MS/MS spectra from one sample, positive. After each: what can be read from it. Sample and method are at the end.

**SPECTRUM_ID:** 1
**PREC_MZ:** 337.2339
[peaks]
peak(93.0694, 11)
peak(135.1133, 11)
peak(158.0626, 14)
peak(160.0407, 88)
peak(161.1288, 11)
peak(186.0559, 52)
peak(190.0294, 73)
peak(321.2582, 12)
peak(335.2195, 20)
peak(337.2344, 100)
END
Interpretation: Ion formula probably C20H33O4+. Much of the strong signal is not assigned to this ion. Retention time: 314 s.

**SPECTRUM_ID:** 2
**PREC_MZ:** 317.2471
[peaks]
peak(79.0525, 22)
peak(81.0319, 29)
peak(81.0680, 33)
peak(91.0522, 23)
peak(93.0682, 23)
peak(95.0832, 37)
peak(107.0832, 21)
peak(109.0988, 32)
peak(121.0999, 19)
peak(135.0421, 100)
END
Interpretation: Composition C21H33O2+; not identified further. A better scan would help confirm this. Retention time: 315 s.
Peak formulas, by exact mass: 79.0525 C6H7+ | 81.0319 C5H5O+ | 81.0680 C6H9+ | 91.0522 C7H7+ | 93.0682 C7H9+ | 107.0832 C8H11+ | 121.0999 C9H13+ loss of C12H20O2 | 135.0421 C8H7O2+ loss of C13H26

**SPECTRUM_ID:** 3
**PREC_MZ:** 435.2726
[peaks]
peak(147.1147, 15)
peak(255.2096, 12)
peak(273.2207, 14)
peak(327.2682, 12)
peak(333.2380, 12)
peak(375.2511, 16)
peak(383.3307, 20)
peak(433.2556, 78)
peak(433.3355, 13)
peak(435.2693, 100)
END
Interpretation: Ion formula probably C25H39O6+. Retention time: 317 s.

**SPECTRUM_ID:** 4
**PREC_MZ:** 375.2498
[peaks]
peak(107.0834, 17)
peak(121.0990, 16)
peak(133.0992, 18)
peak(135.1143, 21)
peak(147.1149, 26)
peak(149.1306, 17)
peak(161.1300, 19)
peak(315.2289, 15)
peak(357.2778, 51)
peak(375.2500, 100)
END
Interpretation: Ion formula probably C23H35O4+. Retention time: 319 s.
Peak formulas, by exact mass: 107.0834 C8H11+ | 121.0990 C9H13+ | 133.0992 C10H13+ | 135.1143 C10H15+ | 147.1149 C11H15+ | 149.1306 C11H17+ | 161.1300 C12H17+ | 315.2289 C21H31O2+ loss of C2H4O2 | 375.2500 precursor

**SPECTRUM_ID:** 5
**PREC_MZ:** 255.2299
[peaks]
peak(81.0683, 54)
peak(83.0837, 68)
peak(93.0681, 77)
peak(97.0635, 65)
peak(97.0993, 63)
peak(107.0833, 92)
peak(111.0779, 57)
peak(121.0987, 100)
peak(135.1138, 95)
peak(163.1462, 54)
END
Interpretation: Small ions: 97.0993 C7H13+, 83.0837 C6H11+. Retention time: 325 s.

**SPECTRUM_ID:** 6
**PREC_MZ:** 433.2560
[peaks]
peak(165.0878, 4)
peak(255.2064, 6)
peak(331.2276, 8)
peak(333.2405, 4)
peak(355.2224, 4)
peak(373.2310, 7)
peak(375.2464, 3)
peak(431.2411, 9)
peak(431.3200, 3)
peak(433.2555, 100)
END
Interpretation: Neutral losses: C2H4O2 to 373.2310. Retention time: 325 s.

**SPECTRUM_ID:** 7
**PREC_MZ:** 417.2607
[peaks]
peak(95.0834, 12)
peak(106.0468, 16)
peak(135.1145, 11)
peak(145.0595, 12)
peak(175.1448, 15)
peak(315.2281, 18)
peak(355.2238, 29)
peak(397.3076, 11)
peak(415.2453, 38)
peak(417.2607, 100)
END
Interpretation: Ion formula probably C25H37O5+. Retention time: 331 s.
Peak formulas, by exact mass: 95.0834 C7H11+ | 135.1145 C10H15+ | 315.2281 C21H31O2+ loss of C4H6O3 | 355.2238 C23H31O3+ loss of C2H6O2 | 417.2607 precursor
Ranked candidates for C25H36O5 [M+H]+: 10% Pregnenolone succinate, CC(=O)C1CCC2C3CC=C4CC(OC(=O)CCC(=O)O)CCC4(C)C3CCC12C | 4% CC(=O)OC1CCC2(C=O)C(=CCC3C2CCC2(C)C(C(C)OC(C)=O)CCC32)C1 | 3% CC(=O)C1CCC2C3CCC4CC(OC(=O)CCC(=O)O)C=CC4(C)C3CCC12C | 83% something else

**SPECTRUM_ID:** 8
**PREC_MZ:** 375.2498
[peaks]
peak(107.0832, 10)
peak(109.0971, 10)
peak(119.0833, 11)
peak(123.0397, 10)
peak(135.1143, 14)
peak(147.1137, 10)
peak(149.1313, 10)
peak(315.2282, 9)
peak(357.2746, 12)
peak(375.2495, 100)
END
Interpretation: Ion formula probably C23H35O4+. A better scan would help confirm this. Retention time: 331 s.

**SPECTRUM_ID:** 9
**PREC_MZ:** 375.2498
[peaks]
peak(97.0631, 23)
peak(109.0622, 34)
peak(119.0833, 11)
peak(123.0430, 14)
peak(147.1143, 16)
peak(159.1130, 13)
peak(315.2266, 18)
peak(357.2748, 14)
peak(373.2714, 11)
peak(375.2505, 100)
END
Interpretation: Ion formula probably C23H35O4+. A better scan would help confirm this. Retention time: 333 s.

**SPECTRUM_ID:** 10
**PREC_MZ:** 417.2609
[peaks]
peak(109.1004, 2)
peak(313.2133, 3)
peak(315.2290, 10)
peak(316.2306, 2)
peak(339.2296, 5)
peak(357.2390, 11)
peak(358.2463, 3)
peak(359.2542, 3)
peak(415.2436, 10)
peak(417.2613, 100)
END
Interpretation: Neutral losses: C2H4O2 to 357.2390. Small ions: 109.1004 C8H13+. Retention time: 344 s.

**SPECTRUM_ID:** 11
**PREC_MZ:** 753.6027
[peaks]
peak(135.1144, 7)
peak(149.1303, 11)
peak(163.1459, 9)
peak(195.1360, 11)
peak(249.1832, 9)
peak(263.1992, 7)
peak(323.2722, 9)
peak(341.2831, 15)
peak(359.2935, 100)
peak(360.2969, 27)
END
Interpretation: Composition C48H81O6+; not identified further. Retention time: 349 s.

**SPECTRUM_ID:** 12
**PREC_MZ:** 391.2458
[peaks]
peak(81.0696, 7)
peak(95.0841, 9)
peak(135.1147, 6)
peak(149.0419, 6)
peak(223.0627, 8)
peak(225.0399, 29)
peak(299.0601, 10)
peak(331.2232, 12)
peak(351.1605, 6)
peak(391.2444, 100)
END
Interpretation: Ion formula probably C23H35O5+. Retention time: 353 s.

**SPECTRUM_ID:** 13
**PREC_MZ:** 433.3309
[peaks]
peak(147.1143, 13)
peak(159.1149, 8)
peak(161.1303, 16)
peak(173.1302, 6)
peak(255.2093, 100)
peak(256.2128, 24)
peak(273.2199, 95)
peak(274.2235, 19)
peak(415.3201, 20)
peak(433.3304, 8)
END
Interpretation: [M+H]+ of C27H44O4; a weak lead is Barbourgenin, CC1C2C(CC3C4CCC5CC(O)CCC5(C)C4CCC32C)OC12CCC(CO)CO2 or something close to it. Retention time: 355 s.
Peak formulas, by exact mass: 147.1143 C11H15+ | 159.1149 C12H15+ | 161.1303 C12H17+ | 173.1302 C13H17+ | 255.2093 C19H27+ loss of C8H18O4 | 273.2199 C19H29O+ loss of C8H16O3 | 433.3304 precursor

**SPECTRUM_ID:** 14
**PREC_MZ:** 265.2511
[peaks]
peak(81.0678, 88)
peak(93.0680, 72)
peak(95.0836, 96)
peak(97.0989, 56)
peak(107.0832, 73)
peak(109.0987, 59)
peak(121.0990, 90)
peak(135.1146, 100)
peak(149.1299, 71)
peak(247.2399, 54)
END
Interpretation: Composition C18H33O+; not identified further. Retention time: 358 s.
Peak formulas, by exact mass: 93.0680 C7H9+ loss of C11H24O | 95.0836 C7H11+ loss of C11H22O | 107.0832 C8H11+ loss of C10H22O | 121.0990 C9H13+ loss of C9H20O | 135.1146 C10H15+ loss of C8H18O | 149.1299 C11H17+ loss of C7H16O | 247.2399 C18H31+ loss of H2O

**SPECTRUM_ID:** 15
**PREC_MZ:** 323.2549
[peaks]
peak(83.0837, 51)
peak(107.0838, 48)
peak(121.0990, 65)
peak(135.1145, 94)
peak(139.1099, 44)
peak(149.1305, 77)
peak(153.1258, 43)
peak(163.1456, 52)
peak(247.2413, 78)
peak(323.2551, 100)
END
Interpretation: Small ions: 149.1305 C11H17+, 107.0838 C8H11+, 83.0837 C6H11+. Retention time: 358 s.

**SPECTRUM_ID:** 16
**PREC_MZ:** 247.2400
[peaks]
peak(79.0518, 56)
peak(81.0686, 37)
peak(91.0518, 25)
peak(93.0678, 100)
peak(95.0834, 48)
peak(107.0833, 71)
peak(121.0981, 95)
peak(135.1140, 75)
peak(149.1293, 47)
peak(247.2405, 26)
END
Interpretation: Ion formula probably C18H31+. May be an in-source fragment. Much of the strong signal is not assigned to this ion. Retention time: 361 s.

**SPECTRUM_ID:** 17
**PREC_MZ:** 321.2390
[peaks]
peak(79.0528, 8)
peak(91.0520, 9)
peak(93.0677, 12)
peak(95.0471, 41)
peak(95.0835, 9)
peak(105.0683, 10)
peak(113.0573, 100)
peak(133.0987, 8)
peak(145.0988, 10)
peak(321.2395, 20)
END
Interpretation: Composition C18H34NaO3+; not identified further. This ion alone may not settle the call. Retention time: 367 s.

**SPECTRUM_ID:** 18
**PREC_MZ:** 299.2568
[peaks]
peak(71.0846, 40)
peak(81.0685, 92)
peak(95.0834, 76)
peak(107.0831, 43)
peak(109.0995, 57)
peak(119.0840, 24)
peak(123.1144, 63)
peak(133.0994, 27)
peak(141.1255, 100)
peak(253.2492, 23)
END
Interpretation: [M+H]+ of C18H34O3; best candidate, uncertain: 10-Oxooctadecanoic acid, CCCCCCCCC(=O)CCCCCCCCC(=O)O. Retention time: 367 s.
Peak formulas, by exact mass: 71.0846 C5H11+ | 81.0685 C6H9+ | 95.0834 C7H11+ | 109.0995 C8H13+ loss of C10H22O3 | 119.0840 C9H11+ loss of C9H24O3 | 123.1144 C9H15+ loss of C9H20O3 | 133.0994 C10H13+ loss of C8H22O3 | 141.1255 C9H17O+ loss of C9H18O2 | 253.2492 C17H33O+ loss of CH2O2
Ranked candidates for C18H34O3 [M+H]+: 65% 10-Oxooctadecanoic acid, CCCCCCCCC(=O)CCCCCCCCC(=O)O | 35% something else

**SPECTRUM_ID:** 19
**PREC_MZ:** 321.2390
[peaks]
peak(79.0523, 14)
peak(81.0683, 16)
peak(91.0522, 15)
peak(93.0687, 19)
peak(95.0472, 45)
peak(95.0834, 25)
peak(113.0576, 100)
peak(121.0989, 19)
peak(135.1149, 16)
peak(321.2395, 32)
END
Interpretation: [M+Na]+ of C18H34O3; best candidate, uncertain: 10-Oxooctadecanoic acid, CCCCCCCCC(=O)CCCCCCCCC(=O)O. Class: Fatty Acyls. This ion alone may not settle the call. Retention time: 369 s.
Peak formulas, by exact mass: 79.0523 C6H7+ | 81.0683 C6H9+ | 91.0522 C7H7+ | 93.0687 C7H9+ | 95.0472 C6H7O+ | 95.0834 C7H11+ | 113.0576 C6H9O2+ | 121.0989 C9H13+ | 135.1149 C10H15+ loss of C8H19NaO3 | 321.2395 precursor

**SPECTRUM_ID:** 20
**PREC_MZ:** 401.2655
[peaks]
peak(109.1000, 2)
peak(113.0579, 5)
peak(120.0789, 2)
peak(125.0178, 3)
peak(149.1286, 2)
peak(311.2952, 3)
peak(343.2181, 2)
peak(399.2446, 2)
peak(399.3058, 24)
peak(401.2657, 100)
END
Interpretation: Small ions: 109.1000 C8H13+. Retention time: 391 s.

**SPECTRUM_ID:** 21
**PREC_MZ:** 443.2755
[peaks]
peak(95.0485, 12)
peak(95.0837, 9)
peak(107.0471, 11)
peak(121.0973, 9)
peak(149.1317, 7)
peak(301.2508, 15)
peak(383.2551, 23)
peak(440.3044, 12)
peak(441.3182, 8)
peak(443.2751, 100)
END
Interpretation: Ion C25H40NaO5+, likely [M+Na]+ of C25H40O5; structure open. Retention time: 419 s.
Peak formulas, by exact mass: 95.0485 C6H7O+ | 95.0837 C7H11+ | 107.0471 C7H7O+ | 149.1317 C11H17+ | 301.2508 C21H33O+ loss of C4H7NaO4 | 383.2551 C25H35O3+ loss of H5NaO2 | 443.2751 precursor

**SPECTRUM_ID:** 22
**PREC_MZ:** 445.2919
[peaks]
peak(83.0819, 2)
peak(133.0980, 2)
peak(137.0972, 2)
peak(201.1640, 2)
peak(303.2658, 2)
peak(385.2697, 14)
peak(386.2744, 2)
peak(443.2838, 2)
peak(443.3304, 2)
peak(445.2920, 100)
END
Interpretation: Neutral losses: C2H4O2 to 385.2697. Retention time: 428 s.

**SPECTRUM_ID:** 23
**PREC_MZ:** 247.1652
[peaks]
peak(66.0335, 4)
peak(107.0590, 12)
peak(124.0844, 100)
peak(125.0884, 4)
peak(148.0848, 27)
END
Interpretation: Ion formula probably C12H19N6+. A better scan would help confirm this. Much of the strong signal is not assigned to this ion. Retention time: 435 s.

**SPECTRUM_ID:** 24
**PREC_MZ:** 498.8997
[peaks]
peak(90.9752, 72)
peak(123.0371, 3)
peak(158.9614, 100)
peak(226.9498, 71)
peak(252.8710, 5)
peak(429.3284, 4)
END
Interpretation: Reads as salt cluster ion (C7H3O10F6Na6+). Retention time: 503 s.

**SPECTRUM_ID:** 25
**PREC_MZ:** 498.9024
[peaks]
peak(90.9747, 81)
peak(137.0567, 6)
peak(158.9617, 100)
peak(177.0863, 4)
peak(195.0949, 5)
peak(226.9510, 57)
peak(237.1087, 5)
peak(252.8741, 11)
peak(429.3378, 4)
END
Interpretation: Reads as salt cluster ion (C7H3O10F6Na6+). Retention time: 504 s.

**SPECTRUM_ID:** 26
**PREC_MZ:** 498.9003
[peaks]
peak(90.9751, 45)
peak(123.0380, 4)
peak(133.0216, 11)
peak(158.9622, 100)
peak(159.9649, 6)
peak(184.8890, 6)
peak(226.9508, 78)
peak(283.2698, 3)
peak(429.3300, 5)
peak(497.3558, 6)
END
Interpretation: Reads as salt cluster ion (C7H3O10F6Na6+). Retention time: 507 s.

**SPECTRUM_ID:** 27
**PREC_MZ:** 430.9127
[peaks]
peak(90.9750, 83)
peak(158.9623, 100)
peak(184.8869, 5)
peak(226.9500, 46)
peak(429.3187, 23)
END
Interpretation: Reads as salt cluster ion (C6H6O12Na7+). Retention time: 508 s.

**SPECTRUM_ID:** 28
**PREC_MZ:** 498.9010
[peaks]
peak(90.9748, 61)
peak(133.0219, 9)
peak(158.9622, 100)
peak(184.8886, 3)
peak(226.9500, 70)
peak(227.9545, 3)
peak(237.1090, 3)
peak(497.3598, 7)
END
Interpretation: Reads as salt cluster ion (C7H3O10F6Na6+). Retention time: 510 s.

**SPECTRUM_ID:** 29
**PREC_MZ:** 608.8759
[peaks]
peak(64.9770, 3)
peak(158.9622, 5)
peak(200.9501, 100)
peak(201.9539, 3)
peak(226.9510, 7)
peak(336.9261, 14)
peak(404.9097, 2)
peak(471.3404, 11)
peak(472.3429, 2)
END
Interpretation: Likely inorganic or metal-containing ion. Retention time: 514 s.

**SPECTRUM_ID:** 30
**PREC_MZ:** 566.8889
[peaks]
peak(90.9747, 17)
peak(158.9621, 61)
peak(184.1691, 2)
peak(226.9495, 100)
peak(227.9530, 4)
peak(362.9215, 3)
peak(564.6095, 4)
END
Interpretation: Likely inorganic or metal-containing ion. Retention time: 516 s.

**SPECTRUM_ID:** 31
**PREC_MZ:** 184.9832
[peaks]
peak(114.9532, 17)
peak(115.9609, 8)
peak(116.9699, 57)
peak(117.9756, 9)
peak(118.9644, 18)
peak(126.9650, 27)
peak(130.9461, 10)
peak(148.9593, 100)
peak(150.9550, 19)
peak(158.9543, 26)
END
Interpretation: Likely inorganic or metal-containing ion. Retention time: 522 s.

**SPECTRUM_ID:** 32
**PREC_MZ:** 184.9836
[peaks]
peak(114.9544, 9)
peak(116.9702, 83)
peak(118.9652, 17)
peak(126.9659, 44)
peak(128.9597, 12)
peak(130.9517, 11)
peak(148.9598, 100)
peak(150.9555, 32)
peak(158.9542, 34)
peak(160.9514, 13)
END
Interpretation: Likely inorganic or metal-containing ion. Retention time: 524 s.

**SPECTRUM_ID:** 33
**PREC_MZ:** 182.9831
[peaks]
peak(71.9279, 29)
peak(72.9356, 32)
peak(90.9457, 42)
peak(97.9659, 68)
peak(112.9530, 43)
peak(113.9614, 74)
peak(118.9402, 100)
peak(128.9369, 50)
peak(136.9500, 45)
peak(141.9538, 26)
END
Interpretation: Likely inorganic or metal-containing ion. Retention time: 530 s.

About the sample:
Organism or sample type: Homo sapiens
Acquired on: maXis
Material: homogenized human fecal material
Method: positive polarity, maXis Q-TOF
Data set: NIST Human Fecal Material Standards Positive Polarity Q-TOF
